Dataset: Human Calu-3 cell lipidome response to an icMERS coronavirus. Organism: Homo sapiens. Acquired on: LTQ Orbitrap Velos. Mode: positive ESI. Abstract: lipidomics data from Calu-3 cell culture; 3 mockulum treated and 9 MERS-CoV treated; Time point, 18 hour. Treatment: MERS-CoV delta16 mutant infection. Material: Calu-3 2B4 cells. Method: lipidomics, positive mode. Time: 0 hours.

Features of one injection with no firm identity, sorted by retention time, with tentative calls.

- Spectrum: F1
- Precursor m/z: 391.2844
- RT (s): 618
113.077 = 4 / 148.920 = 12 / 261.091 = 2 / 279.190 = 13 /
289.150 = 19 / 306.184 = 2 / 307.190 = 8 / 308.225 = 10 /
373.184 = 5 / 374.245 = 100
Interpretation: Ion formula probably C24H39O4+.

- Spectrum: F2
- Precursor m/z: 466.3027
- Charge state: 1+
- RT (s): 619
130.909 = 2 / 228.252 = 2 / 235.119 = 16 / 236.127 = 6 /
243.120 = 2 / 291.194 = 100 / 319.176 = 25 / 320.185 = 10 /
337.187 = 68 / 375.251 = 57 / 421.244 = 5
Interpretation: No confident formula. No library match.

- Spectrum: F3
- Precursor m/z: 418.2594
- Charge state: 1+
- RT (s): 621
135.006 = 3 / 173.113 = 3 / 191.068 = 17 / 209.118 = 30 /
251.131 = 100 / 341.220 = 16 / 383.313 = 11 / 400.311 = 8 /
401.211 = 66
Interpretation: Composition C24H36NO5+; not identified further. A better scan would help confirm this. Much of the strong signal is not assigned to this ion.

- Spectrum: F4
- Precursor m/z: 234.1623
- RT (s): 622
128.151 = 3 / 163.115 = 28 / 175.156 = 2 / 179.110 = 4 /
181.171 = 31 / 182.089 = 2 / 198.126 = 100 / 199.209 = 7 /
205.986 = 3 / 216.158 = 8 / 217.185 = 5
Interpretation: Ion formula probably C12H25ClNO+. A better scan would help confirm this. Much of the strong signal is not assigned to this ion.

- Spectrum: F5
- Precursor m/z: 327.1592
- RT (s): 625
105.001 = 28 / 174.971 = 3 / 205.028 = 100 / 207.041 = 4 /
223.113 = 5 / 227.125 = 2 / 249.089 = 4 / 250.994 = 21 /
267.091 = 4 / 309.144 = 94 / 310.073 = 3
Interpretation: Composition C20H23O4+; not identified further. A better scan would help confirm this.

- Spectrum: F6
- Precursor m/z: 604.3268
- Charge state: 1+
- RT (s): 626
107.049 = 5 C7H7O+ / 135.080 = 100 C9H11O+ / 209.117 = 44 C12H17O3+ / 325.180 = 6 C21H25O3+ /
419.222 = 21 C27H31O4+ / 493.258 = 17 C30H37O6+
Interpretation: [M+NH4]+ of C36H42O7, probably CC(C)(c1ccc(O)cc1)c1ccc(OCC(O)COc2ccc(C(C)(C)c3ccc(OCC(O)CO)cc3)cc2)cc1.
Chance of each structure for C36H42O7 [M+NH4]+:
CC(C)(c1ccc(O)cc1)c1ccc(OCC(O)COc2ccc(C(C)(C)c3ccc(OCC(O)CO)cc3)cc2)cc1 (0.75)
CC(C)(c1ccc(OCC(O)CO)cc1)c1ccc(Oc2ccc(C(C)(C)c3ccc(OCC(O)CO)cc3)cc2)cc1 (0.04)
none of these (0.21)

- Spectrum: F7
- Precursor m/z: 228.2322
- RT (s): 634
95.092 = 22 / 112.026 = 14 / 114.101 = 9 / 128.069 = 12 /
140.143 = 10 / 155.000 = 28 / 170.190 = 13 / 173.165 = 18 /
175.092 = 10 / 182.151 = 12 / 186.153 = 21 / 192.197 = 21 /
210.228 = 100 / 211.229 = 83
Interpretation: Ion formula probably C14H30NO+.

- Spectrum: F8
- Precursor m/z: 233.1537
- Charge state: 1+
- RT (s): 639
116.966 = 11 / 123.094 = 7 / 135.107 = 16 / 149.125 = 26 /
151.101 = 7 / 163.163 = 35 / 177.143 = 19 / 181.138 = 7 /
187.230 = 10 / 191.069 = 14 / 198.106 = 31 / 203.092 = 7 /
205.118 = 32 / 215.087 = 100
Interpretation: Composition C15H21O2+; not identified further. A better scan would help confirm this. Much of the strong signal is not assigned to this ion.

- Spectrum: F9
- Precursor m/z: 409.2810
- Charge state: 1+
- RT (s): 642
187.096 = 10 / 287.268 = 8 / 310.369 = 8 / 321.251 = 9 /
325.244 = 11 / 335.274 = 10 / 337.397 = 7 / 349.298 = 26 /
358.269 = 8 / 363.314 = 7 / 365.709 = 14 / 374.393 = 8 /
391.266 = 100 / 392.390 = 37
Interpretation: Ion formula probably C21H37N4O4+. This ion alone may not settle the call.

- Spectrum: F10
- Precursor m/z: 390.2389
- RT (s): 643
223.134 = 4 C13H19O3+ / 306.195 = 100 C17H26N2O3+• / 307.188 = 21 C16H25N3O3+• / 362.302 = 5 /
372.387 = 5
Interpretation: Ion formula probably C21H32N3O4+. A better scan would help confirm this.

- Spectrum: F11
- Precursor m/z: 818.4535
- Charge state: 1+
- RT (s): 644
101.060 = 8 C5H9O2+ / 111.044 = 31 C6H7O2+ / 129.055 = 34 C6H9O3+ / 147.065 = 5 C6H11O4+ /
183.102 = 39 C10H15O3+ / 201.112 = 100 C10H17O4+ / 221.081 = 2 / 255.159 = 20 C14H23O4+ /
311.149 = 8 C16H23O6+ / 329.160 = 13 C16H25O7+ / 383.207 = 7 C20H31O7+ / 401.217 = 28 C20H33O8+ /
511.255 = 2 / 601.321 = 3
Interpretation: [M+NH4]+ of C40H64O16; best candidate, uncertain: O=C1CCCCC(=O)OCCCCOC(=O)CCCCC(=O)OCCCCOC(=O)CCCCC(=O)OCCCCOC(=O)CCCCC(=O)OCCCCO1.
Chance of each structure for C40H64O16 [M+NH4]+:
O=C1CCCCC(=O)OCCCCOC(=O)CCCCC(=O)OCCCCOC(=O)CCCCC(=O)OCCCCOC(=O)CCCCC(=O)OCCCCO1 (0.61)
none of these (0.39)

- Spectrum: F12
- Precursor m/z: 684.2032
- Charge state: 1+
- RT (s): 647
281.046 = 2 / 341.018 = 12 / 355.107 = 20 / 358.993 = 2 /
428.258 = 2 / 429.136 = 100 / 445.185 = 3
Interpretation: Reads as siloxane background ion. A better scan would help confirm this.

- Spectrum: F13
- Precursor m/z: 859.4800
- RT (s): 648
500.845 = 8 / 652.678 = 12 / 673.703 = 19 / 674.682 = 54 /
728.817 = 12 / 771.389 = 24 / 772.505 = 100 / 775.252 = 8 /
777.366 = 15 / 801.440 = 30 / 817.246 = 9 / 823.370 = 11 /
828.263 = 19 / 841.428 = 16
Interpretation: Ion formula probably C42H71N2O16+. This ion alone may not settle the call. Much of the strong signal is not assigned to this ion.

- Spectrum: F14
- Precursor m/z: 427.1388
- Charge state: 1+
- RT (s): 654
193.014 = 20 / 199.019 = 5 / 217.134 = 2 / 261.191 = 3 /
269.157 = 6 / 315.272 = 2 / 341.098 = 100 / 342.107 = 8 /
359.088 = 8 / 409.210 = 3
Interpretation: Ion formula probably C23H23O8+. A better scan would help confirm this. Much of the strong signal is not assigned to this ion.

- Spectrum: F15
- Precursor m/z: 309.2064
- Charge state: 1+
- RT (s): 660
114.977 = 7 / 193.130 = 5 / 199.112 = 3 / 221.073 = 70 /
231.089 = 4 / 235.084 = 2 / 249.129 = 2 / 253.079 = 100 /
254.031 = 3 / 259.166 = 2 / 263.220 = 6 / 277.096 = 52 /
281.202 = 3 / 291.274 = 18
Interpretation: Composition C18H29O4+; not identified further. A better scan would help confirm this. Much of the strong signal is not assigned to this ion.
